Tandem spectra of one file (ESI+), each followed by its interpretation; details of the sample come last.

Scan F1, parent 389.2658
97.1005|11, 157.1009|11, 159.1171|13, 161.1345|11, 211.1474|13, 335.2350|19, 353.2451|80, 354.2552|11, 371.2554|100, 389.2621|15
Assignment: Ion formula probably C24H37O4+. This scan alone may not settle the call. tR 3.6 min.
Possible structures for C24H36O4 [M+H]+ (probability): 3,12-Diketocholanic acid, CC(CCC(=O)O)C1CCC2C3CCC4CC(=O)CCC4(C)C3CC(=O)C12C: 22% | 7alpha-hydroxy-3-oxochol-4-en-24-oate, CC(CCC(=O)O)C1CCC2C3C(O)CC4=CC(=O)CCC4(C)C3CCC12C: 3% | not listed: 75%
Peak assignments: 97.1005 C7H13+ | 157.1009 C12H13+ | 159.1171 C12H15+ | 211.1474 C16H19+ | 335.2350 C24H31O+ (loss of 3 H2O) | 353.2451 C24H33O2+ (loss of 2 H2O) | 371.2554 C24H35O3+ (loss of H2O)

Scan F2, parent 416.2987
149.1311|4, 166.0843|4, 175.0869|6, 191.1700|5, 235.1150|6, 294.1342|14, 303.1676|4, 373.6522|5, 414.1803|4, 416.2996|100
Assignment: No annotation. tR 3.5 min.

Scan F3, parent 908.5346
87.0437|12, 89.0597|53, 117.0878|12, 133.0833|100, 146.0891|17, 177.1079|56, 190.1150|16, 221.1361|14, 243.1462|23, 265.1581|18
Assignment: Ion formula probably C48H78NO15+. This scan alone may not settle the call. tR 4.3 min.

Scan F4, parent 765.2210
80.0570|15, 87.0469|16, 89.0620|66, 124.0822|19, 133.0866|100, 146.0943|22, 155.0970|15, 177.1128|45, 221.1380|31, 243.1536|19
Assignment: No confident match or formula. tR 4.2 min.

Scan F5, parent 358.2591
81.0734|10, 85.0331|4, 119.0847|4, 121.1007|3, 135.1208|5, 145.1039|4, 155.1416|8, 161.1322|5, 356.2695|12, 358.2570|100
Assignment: Ion formula probably C19H36NO5+. This scan alone may not settle the call. tR 4.0 min.

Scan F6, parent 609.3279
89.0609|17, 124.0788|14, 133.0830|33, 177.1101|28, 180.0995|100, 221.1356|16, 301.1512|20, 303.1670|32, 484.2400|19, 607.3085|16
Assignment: Ion C33H45N4O7+, likely [M+H]+ of C33H44N4O7; structure open. Class: Tetrapyrroles and derivatives. This scan alone may not settle the call. tR 3.8 min.
Possible structures for C33H44N4O7 [M+H]+ (probability): CCC1=C(C)C(Cc2[nH]c(Cc3[nH]c(CC4NC(=O)C(C)=C4CCO)c(C)c3CCC(=O)O)c(CCC(=O)O)c2C)NC1=O: 22% | CC=C1C(=O)NC(Cc2[nH]c(Cc3[nH]c(=CC4NC(=O)C(C)C4CC)c(=CO)c3CCC(=O)O)c(CCC(=O)O)c2C)C1C: 3% | CCC1C(=O)NC(Cc2[nH]c(Cc3[nH]c(C=C4NC(=O)C(C)C4CC)c(C)c3CCC(=O)O)c(CCC(=O)O)c2C)C1=CO: 3% | not listed: 72%
Peak assignments: 301.1512 C12H21N4O5+ | 303.1670 C12H23N4O5+

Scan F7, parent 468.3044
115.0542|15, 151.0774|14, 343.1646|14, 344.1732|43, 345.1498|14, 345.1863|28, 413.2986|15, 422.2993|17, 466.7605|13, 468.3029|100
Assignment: Losses from the precursor: CH2O2 to 422.2993. Small ions: 115.0542 C9H7+. tR 3.5 min.

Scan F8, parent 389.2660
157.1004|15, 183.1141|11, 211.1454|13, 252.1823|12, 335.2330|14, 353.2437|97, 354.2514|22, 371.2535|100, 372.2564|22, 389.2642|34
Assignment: Ion formula C24H37O4+; adduct and structure open. This scan alone may not settle the call. tR 3.6 min.

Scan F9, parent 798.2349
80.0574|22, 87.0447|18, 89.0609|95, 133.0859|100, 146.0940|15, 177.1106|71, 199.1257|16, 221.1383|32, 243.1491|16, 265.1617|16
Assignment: Small ions: 89.0609 C4H9O2+, 87.0447 C4H7O2+. Possible markers: 89.0609 (polyethylene glycol unit). tR 4.2 min.

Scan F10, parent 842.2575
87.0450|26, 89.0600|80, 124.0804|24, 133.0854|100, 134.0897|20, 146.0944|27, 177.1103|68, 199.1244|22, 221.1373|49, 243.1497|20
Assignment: Small ions: 89.0600 C4H9O2+, 87.0450 C4H7O2+. Possible markers: 89.0600 (polyethylene glycol unit). tR 4.3 min.

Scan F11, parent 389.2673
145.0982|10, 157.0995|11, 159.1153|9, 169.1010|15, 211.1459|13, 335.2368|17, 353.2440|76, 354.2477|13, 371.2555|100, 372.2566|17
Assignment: Ion formula C24H37O4+; adduct and structure open. This scan alone may not settle the call. tR 3.6 min.

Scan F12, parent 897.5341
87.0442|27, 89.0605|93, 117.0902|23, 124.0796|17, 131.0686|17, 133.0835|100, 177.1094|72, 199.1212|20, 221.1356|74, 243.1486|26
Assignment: Small ions: 89.0605 C4H9O2+, 87.0442 C4H7O2+. Possible markers: 89.0605 (polyethylene glycol unit). tR 4.3 min.

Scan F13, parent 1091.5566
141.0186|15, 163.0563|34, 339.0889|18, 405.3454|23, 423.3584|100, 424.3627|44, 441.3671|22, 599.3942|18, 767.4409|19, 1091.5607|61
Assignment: Ion formula C53H87O23+; adduct and structure open. This scan alone may not settle the call. tR 3.8 min.

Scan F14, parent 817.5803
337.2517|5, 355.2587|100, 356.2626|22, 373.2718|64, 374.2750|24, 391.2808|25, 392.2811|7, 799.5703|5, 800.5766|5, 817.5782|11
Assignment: Ion formula probably C48H81O10+. Much of the strong signal is not assigned to this ion. tR 3.9 min.

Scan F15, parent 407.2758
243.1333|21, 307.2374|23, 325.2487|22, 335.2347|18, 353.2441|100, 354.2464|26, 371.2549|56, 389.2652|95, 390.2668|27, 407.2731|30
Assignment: Ion formula C24H39O5+; adduct and structure open. This scan alone may not settle the call. tR 3.8 min.

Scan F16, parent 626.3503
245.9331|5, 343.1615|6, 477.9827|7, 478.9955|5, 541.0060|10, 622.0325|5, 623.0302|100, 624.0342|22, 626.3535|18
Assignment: Ion formula probably C30H53NNaO11+. Another ion of the same compound would help confirm this. Much of the strong signal is not assigned to this ion. tR 3.5 min.

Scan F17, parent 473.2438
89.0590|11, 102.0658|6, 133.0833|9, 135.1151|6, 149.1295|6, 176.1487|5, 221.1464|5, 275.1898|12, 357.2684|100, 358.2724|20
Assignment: Ion formula probably C21H37N4O6S+. The call may need more than this one scan. tR 4.4 min.
Peak assignments: 102.0658 C3H8N3O+ | 149.1295 C6H17N2O2+ | 275.1898 C12H27N4OS+ | 357.2684 C18H37N4OS+

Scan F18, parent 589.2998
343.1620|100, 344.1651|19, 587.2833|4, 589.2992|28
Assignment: [M+H]+ of C33H40N4O6; best candidate, uncertain: C=CC1=C(C)C(CC2=NC(=Cc3[nH]c(CC4NC(=O)C(C)=C4CC)c(C)c3CCC(=O)O)C(CCC(=O)O)=C2C)NC1=O. Class: Tetrapyrroles and derivatives. tR 3.7 min.
Possible structures for C33H40N4O6 [M+H]+ (probability): C=CC1=C(C)C(CC2=NC(=Cc3[nH]c(CC4NC(=O)C(C)=C4CC)c(C)c3CCC(=O)O)C(CCC(=O)O)=C2C)NC1=O: 59% | not listed: 41%
Peak assignments: 343.1620 C14H23N4O6+ | 589.2992 C33H41N4O6+ precursor

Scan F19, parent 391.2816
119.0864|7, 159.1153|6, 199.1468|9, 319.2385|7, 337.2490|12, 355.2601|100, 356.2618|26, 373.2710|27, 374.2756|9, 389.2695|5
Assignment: Ion formula C24H39O4+; adduct and structure open. This scan alone may not settle the call. tR 3.9 min.

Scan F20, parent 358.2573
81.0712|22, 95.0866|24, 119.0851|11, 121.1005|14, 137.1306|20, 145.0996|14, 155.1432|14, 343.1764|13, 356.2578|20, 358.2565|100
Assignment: Ion formula probably C19H36NO5+. This scan alone may not settle the call. tR 4.0 min.

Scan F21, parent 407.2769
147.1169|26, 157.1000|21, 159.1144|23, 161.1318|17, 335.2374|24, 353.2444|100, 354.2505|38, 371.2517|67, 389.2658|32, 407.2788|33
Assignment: Ion formula probably C24H39O5+. tR 3.6 min.

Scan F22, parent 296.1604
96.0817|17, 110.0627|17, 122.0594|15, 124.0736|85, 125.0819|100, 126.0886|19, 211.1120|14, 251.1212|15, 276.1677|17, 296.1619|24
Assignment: Ion formula probably C17H23NNaO2+. This scan alone may not settle the call. tR 3.6 min.
Peak assignments: 96.0817 C6H10N+ | 122.0594 C7H8NO+ | 124.0736 C5H11NNaO+ | 126.0886 C5H13NNaO+ | 211.1120 C15H15O+ (loss of C2H8NNaO) | 296.1619 C17H23NNaO2+ precursor

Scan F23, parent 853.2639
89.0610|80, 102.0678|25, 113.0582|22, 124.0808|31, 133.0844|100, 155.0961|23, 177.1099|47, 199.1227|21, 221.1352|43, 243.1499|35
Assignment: Small ions: 89.0610 C4H9O2+. Possible markers: 89.0610 (polyethylene glycol unit). tR 4.3 min.

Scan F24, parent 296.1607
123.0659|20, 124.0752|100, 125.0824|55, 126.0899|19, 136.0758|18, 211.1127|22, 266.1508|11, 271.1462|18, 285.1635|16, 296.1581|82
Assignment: Losses from the precursor: CH2O to 266.1508. Formula candidates: C14H22N3O4+ (48% of fragment height). tR 3.6 min.

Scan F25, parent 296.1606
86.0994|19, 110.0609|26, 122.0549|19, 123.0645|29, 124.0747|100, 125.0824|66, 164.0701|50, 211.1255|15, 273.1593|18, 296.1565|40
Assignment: Small ions: 110.0609 C6H8NO+. Formula candidates: C14H22N3O4+ (63% of fragment height). tR 3.7 min.

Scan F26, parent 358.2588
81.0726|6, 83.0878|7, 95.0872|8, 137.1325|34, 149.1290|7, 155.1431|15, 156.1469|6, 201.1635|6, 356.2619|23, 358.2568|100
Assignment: Ion formula probably C19H36NO5+. This scan alone may not settle the call. tR 4.0 min.

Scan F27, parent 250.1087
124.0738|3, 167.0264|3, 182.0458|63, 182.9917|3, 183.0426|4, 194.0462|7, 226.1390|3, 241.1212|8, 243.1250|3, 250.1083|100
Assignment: Losses from the precursor: C4H8 to 194.0462, C5H8 to 182.0458. Formula candidates: C13H16NO4+ (28% of fragment height). tR 3.9 min.

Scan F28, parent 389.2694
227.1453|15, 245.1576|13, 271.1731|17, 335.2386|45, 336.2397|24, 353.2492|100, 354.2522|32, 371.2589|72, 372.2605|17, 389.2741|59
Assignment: Losses from the precursor: H2O to 371.2589, 2 H2O to 353.2492, 3 H2O to 335.2386. tR 4.2 min.

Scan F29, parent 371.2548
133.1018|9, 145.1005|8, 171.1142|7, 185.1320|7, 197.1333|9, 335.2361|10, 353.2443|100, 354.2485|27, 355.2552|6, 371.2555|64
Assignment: Losses from the precursor: H2O to 353.2443. Formula candidates: C19H35N2O5+ (75% of fragment height). Top candidate: [M+H]+ of C19H34N2O5. Under C19H35N2O5+: fragment formulas: 353.2443 C19H33N2O4+, 197.1333 C15H17+, 185.1320 C14H17+, 171.1142 C8H15N2O2+, 145.1005 C11H13+, 133.1018 C10H13+. tR 3.6 min.

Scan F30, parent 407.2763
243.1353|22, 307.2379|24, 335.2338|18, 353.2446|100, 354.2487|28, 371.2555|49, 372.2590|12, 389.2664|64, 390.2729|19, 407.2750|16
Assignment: Ion formula C24H39O5+; adduct and structure open. This scan alone may not settle the call. tR 4.2 min.

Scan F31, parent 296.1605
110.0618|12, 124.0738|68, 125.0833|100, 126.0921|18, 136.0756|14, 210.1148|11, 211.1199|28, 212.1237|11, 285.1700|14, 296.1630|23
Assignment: Ion formula probably C17H23NNaO2+. This scan alone may not settle the call. tR 3.6 min.
Peak assignments: 124.0738 C5H11NNaO+ | 126.0921 C7H12NO+ | 136.0756 C8H10NO+ | 296.1630 C17H23NNaO2+ precursor

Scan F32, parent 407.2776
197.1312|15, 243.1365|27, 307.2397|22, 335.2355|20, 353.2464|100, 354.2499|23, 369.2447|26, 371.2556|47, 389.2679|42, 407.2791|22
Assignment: [M+H]+ of C24H38O5; best candidate, uncertain: 3-alpha-7-beta-12-keto, CC(CCC(=O)O)C1CCC2C3C(O)CC4CC(O)CCC4(C)C3CC(=O)C12C. Class: Steroids and steroid derivatives. tR 4.2 min.
Possible structures for C24H38O5 [M+H]+ (probability): 3-alpha-7-beta-12-keto, CC(CCC(=O)O)C1CCC2C3C(O)CC4CC(O)CCC4(C)C3CC(=O)C12C: 57% | 3alpha,12beta-Dihydroxy-11-oxo-5beta-cholan-24-oic Acid, CC(CCC(=O)O)C1CCC2C3CCC4CC(O)CCC4(C)C3C(=O)C(O)C12C: 5% | CC(CCC(=O)O)C1CC(=O)C2C3CCC4CC(O)CCC4(C)C3CC(O)C12C: 4% | not listed: 34%
Peak assignments: 197.1312 C15H17+ | 335.2355 C24H31O+ (loss of H8O4) | 353.2464 C24H33O2+ (loss of 3 H2O) | 371.2556 C24H35O3+ (loss of 2 H2O) | 389.2679 C24H37O4+ (loss of H2O) | 407.2791 C24H39O5+ precursor

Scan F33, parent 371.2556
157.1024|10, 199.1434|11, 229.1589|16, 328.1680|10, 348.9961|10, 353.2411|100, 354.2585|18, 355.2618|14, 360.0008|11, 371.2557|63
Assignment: Ion formula C24H35O3+; adduct and structure open. This scan alone may not settle the call. tR 3.6 min.

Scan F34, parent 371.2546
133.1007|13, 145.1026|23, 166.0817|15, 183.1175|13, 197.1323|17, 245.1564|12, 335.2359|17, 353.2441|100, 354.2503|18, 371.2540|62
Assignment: Losses from the precursor: H2O to 353.2441. tR 3.6 min.

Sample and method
Sample origin: Homo sapiens
MS platform: impact
Preparation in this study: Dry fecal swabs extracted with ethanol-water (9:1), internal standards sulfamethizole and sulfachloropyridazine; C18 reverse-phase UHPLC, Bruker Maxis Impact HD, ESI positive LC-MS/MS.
Extract: ethanol-water (9:1)
Time: day 6
Method: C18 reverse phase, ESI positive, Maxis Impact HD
Material: feces
Clinical group: healthy
Dataset: Malawi Legume Study
